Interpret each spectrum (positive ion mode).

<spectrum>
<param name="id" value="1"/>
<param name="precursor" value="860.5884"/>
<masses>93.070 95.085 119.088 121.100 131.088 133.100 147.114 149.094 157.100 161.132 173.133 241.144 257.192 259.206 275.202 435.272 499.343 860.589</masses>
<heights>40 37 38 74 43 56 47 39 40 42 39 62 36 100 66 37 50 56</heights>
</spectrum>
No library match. No confident formula. Small ions: 161.132 C12H17+, 157.100 C12H13+, 95.085 C7H11+, 93.070 C7H9+. tR 14.3 min.

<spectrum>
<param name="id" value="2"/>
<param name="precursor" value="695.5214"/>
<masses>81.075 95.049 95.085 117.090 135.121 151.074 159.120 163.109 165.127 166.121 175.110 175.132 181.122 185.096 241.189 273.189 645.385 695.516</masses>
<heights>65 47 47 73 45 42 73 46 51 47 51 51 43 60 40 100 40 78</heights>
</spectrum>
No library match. No confident formula. Small ions: 165.127 C11H17O+, 95.085 C7H11+, 95.049 C6H7O+. tR 14.1 min.

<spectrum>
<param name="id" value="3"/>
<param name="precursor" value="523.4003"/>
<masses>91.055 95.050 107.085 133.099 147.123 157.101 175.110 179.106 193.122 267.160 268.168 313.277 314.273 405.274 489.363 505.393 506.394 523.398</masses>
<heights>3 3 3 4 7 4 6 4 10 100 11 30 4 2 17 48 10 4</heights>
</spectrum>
The ion is C31H55O6+. This scan alone may not settle the call. tR 14.5 min.

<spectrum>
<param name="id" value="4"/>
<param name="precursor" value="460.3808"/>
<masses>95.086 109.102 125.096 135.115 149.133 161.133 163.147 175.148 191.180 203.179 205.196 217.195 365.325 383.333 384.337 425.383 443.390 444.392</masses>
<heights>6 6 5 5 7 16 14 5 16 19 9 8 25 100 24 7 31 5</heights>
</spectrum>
Likely formula C29H46O3 ([M+NH4]+, ion C29H50NO3+). tR 14.5 min.

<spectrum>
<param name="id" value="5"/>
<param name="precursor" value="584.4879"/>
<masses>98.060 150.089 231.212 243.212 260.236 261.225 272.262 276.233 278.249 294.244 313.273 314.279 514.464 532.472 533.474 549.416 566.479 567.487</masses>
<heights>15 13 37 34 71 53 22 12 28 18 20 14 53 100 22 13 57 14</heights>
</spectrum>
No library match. No confident formula. Small ions: 98.060 C5H8NO+. tR 14.3 min.

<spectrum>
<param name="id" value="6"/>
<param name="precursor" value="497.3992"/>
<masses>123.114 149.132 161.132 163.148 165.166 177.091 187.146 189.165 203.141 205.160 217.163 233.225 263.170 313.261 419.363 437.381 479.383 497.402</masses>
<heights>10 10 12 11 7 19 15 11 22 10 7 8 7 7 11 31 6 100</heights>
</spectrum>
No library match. No confident formula. Small ions: 163.148 C12H19+, 161.132 C12H17+, 149.132 C11H17+. tR 14.2 min.

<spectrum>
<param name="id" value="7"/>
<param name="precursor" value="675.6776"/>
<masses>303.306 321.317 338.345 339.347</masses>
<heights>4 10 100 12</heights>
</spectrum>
Ion formula probably C44H87N2O2+. Another ion of the same compound would help confirm this. tR 14.2 min.

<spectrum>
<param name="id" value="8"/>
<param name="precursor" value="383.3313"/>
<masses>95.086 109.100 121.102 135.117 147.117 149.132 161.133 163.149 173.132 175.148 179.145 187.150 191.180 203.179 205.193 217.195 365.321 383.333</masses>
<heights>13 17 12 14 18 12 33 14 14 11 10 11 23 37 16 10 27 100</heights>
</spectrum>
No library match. No confident formula. Small ions: 173.132 C13H17+, 149.132 C11H17+, 147.117 C11H15+, 135.117 C10H15+, 95.086 C7H11+. tR 14.5 min.

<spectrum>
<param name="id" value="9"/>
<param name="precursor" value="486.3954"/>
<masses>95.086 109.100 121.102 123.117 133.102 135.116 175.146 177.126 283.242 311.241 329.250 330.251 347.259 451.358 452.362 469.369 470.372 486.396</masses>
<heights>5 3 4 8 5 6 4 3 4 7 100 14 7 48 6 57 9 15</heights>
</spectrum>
Ion formula probably C31H52NO3+. This scan alone may not settle the call. tR 14.3 min.

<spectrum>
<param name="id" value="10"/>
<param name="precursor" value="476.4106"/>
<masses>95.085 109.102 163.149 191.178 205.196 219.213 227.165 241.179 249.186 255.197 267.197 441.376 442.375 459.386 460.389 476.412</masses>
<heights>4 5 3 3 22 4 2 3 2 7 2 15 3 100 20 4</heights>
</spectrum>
The ion is C30H54NO3+. This scan alone may not settle the call. tR 14.2 min.

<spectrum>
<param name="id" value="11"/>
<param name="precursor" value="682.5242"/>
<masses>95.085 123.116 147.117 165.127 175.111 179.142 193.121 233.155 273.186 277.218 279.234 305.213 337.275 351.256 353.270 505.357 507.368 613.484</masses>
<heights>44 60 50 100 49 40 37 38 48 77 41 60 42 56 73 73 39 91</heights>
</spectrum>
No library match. No confident formula. Small ions: 165.127 C11H17O+, 147.117 C11H15+, 95.085 C7H11+. tR 14.5 min.

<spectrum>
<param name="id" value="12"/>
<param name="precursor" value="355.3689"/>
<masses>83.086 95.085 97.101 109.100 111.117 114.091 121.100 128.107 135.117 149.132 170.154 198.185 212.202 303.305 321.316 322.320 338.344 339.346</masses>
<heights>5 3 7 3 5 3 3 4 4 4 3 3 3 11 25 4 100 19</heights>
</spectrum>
Ion formula probably C22H47N2O+. tR 14.2 min.

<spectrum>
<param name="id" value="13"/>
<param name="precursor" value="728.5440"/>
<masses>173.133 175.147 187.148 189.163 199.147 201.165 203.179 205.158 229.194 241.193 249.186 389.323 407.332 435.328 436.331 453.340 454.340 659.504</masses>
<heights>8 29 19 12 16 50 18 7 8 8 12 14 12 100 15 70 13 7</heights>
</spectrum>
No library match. No confident formula. Small ions: 173.133 C13H17+. tR 14.2 min.

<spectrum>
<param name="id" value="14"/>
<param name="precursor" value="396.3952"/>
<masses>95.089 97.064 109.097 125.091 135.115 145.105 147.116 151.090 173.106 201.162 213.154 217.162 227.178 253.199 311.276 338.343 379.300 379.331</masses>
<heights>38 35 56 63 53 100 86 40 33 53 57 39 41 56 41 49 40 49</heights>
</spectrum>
Ion formula probably C24H50N3O+. Another ion of the same compound would help confirm this. Some main peaks are unassigned, so the spectrum may be mixed. tR 14.2 min.

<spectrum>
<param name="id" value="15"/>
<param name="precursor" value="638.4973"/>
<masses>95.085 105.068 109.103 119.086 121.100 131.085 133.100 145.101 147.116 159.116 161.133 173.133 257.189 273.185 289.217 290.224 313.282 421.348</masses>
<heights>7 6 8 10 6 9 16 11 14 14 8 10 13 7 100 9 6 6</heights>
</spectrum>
Ion formula probably C37H68NO7+. Another ion of the same compound would help confirm this. tR 14.1 min.

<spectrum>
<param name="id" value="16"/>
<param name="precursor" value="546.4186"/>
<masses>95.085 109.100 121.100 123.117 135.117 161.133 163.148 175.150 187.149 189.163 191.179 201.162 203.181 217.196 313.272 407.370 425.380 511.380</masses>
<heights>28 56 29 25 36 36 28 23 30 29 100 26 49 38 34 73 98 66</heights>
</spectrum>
Likely formula C33H52O5 ([M+NH4]+, ion C33H56NO5+). tR 14.1 min.

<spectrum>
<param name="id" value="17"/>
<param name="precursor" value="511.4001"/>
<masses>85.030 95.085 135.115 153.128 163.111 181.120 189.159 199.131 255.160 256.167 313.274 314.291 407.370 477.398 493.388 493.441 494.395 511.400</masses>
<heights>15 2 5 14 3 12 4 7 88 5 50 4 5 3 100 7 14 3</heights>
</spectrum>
Ion formula probably C30H55O6+. tR 14.1 min.

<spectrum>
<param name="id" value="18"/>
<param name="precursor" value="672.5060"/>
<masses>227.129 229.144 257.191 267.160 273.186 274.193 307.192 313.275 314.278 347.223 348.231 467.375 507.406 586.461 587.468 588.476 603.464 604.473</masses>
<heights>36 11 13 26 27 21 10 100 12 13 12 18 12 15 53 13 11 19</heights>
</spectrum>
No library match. No confident formula. tR 14.2 min.

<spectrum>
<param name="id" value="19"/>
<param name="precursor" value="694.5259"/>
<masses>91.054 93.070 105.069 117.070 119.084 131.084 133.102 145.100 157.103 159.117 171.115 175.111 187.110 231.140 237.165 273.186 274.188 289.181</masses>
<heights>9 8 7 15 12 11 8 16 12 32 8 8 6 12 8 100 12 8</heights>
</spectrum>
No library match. No confident formula. Small ions: 159.117 C12H15+, 145.100 C11H13+, 105.069 C8H9+, 93.070 C7H9+, 91.054 C7H7+. tR 14.3 min.

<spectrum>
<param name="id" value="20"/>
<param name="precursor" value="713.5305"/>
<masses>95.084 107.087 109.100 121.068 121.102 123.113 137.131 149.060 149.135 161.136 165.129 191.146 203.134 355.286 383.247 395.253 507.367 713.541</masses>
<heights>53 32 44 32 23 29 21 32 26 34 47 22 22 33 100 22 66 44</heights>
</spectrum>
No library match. No confident formula. tR 14.4 min.

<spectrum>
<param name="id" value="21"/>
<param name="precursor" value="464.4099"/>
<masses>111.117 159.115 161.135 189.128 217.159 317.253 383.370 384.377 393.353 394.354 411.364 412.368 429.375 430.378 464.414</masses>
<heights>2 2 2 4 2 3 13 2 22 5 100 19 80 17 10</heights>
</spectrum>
Ion formula probably C29H54NO3+. Another ion of the same compound would help confirm this. tR 14.4 min.

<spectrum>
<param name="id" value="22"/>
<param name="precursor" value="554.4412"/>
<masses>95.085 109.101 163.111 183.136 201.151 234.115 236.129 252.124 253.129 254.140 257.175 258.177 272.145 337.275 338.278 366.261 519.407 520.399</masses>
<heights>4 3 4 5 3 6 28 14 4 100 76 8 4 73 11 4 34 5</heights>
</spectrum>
The ion is C32H60NO6+. This scan alone may not settle the call. tR 14.2 min.

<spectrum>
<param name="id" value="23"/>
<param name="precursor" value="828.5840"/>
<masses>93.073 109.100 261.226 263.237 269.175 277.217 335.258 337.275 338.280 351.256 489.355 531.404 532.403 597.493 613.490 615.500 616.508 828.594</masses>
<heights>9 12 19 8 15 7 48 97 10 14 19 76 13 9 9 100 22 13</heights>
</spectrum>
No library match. No confident formula. Small ions: 109.100 C8H13+. tR 14.0 min.

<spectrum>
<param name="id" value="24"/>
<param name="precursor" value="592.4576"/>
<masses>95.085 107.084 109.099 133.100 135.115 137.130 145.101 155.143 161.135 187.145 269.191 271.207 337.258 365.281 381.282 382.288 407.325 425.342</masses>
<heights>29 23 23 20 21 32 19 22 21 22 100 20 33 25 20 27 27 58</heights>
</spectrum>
Ion formula probably C35H62NO6+. tR 14.5 min.

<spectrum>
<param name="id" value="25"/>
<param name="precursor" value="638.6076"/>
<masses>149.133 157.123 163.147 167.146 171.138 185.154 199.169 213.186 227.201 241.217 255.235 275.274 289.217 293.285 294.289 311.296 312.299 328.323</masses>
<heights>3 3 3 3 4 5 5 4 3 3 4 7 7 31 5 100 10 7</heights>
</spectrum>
Ion formula probably C40H80NO4+. tR 14.0 min.

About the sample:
Species: Euphorbia segetalis
Acquired on: Maxis II q-TOF
Preparation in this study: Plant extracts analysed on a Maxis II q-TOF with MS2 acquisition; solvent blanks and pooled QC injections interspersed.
Project: Various plant parts
